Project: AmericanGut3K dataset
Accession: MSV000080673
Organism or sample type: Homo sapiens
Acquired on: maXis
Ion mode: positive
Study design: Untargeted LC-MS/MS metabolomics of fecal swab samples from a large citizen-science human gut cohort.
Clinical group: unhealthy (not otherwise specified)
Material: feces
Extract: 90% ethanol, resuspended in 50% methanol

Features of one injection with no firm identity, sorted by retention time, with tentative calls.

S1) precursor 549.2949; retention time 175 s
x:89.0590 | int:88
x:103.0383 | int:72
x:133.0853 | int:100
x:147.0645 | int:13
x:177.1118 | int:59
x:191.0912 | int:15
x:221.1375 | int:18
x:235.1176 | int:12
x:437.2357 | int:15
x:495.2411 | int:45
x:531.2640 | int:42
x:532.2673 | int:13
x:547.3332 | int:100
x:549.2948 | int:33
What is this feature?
Low-mass fragments fit 103.0383 C4H7O3+, 89.0590 C4H9O2+.

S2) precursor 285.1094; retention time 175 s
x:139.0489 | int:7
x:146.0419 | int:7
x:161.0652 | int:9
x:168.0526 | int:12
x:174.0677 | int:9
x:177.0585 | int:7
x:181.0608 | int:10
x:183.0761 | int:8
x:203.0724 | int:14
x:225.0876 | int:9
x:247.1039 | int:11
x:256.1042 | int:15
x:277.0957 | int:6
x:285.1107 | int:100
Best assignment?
Tentative composition C15H18NaO4+. This scan alone may not settle the call.

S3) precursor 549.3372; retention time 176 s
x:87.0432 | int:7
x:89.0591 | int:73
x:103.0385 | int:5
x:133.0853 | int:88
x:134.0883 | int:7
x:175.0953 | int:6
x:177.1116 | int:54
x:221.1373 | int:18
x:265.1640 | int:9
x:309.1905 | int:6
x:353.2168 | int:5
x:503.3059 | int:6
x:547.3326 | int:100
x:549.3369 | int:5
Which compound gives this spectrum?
Low-mass fragments fit 103.0385 C4H7O3+, 89.0591 C4H9O2+, 87.0432 C4H7O2+.

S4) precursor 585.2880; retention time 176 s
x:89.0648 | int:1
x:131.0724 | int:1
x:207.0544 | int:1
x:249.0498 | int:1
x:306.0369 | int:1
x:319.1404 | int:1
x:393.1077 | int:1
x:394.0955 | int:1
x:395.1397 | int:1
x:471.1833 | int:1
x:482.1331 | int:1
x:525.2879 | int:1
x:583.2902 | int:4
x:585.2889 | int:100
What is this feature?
Tentative composition C24H50KO13+. This scan alone may not settle the call.

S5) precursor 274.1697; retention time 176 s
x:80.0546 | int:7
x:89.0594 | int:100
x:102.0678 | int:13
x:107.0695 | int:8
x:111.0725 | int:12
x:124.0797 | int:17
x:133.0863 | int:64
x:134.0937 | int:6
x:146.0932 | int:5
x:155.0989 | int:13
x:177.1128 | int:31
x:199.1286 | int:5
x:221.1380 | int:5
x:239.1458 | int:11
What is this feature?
No annotation.

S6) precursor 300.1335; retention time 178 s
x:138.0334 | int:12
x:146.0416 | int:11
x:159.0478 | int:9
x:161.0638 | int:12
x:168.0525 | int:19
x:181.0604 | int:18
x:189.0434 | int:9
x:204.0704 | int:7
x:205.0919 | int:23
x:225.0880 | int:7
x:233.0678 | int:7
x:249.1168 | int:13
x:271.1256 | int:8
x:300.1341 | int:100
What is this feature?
The ion is C16H18N3O3+. This scan alone may not settle the call.

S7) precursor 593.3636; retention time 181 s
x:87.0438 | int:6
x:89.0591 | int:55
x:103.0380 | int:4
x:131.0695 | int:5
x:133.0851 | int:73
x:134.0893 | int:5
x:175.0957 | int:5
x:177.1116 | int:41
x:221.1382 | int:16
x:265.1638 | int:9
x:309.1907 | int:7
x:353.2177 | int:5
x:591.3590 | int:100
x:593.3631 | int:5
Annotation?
Low-mass fragments fit 89.0591 C4H9O2+, 87.0438 C4H7O2+.

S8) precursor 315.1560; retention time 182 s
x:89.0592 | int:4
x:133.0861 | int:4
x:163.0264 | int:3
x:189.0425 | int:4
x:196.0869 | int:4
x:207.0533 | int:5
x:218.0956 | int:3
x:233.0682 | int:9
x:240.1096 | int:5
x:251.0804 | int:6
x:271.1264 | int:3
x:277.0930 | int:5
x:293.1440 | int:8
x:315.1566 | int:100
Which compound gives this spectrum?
Low-mass fragments fit 133.0861 C6H13O3+, 89.0592 C4H9O2+.
